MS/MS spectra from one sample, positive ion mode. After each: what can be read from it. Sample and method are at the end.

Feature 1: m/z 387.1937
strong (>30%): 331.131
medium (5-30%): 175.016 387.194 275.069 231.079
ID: Losses from the precursor: C4H8 to 331.131. Candidate ion formulas, none certain: C19H32O6P+, score 0.29. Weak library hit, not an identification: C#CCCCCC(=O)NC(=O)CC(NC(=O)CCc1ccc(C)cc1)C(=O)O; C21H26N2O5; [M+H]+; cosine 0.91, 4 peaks. Retention time: 4.3 min.

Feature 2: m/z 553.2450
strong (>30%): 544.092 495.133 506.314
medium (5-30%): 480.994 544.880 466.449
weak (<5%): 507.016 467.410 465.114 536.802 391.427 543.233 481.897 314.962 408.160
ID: Best ion formula, uncertain: C29H38NaO9+. A better scan would help confirm this. Some main peaks are unassigned, so the spectrum may be mixed. Retention time: 4.3 min.

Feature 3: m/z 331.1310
strong (>30%): 331.132 [C15H24O6P+ (precursor)] 175.016 [C6H8O4P+]
medium (5-30%): 231.079 [C10H16O4P+] 275.069 [C11H16O6P+ (loss of C4H8)] 227.048 [C10H12O4P+] 101.060 [C5H9O2+]
weak (<5%): 181.027
ID: Best ion formula, uncertain: C15H24O6P+. Estimated probability 0.50. Retention time: 4.3 min.
Chance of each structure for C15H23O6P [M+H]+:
- CCCCOP(=O)(OCC1(CO)COC1)Oc1ccccc1 (in silico): 15%
- none of these: 85%

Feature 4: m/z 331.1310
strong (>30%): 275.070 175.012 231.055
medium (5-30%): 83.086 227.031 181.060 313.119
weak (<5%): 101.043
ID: Losses from the precursor: C4H8 to 275.070. Fragments with one fitting formula: 83.086 C6H11+. Formula: undetermined. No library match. Retention time: 4.3 min.

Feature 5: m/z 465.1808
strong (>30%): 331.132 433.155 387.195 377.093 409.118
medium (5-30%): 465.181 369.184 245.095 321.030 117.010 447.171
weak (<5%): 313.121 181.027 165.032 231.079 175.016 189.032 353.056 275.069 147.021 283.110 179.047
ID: Losses from the precursor: CH4O to 433.155, C4H8 to 409.118. Candidate ion formulas, none certain: C21H29N4O6S+, score 0.18. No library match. Retention time: 4.4 min.

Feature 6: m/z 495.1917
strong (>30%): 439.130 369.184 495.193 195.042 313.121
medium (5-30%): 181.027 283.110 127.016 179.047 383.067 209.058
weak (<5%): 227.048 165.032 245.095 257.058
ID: Losses from the precursor: C4H8 to 439.130. Candidate ion formulas, none certain: C21H37O9P2+, score 0.17. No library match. Retention time: 4.4 min.

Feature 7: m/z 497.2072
strong (>30%): 245.094 401.210 [C20H34O6P+ (loss of CH5O3P)] 197.058 [C6H14O5P+] 301.157 [C15H26O4P+]
medium (5-30%): 189.032 [C7H10O4P+] 97.005 [CH6O3P+] 419.220 241.063 447.171 [C20H33O7P2+ (loss of CH6O2)] 440.133 167.047 [C5H12O4P+] 370.187 441.135 149.037 [C5H10O3P+] 391.108 371.190 [C19H33O3P2+]
weak (<5%): 195.042 [C6H12O5P+] 314.124 101.060 409.119 117.010 181.026
ID: Best ion formula, uncertain: C21H39O9P2+. Estimated probability 0.51. Retention time: 4.4 min.

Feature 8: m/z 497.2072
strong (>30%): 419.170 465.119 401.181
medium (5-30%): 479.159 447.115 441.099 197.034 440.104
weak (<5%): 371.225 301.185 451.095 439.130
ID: Likely CCC(=O)Nc1cccc(Oc2nc(Nc3ccc(N4CCN(C)CC4)cc3OC)ncc2Cl)c1 (C25H29ClN6O3, [M+H]+). A better scan would help confirm this. Estimated probability 0.76. Retention time: 4.4 min.
Chance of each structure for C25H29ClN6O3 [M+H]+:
- CCC(=O)Nc1cccc(Oc2nc(Nc3ccc(N4CCN(C)CC4)cc3OC)ncc2Cl)c1: 76%
- none of these: 24%

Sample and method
Species: Homo sapiens
MS platform: LTQ Velos ETD
Material: cerebrospinal fluid
Clinical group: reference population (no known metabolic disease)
Method: lipidomics LC-MS/MS positive mode
Dataset: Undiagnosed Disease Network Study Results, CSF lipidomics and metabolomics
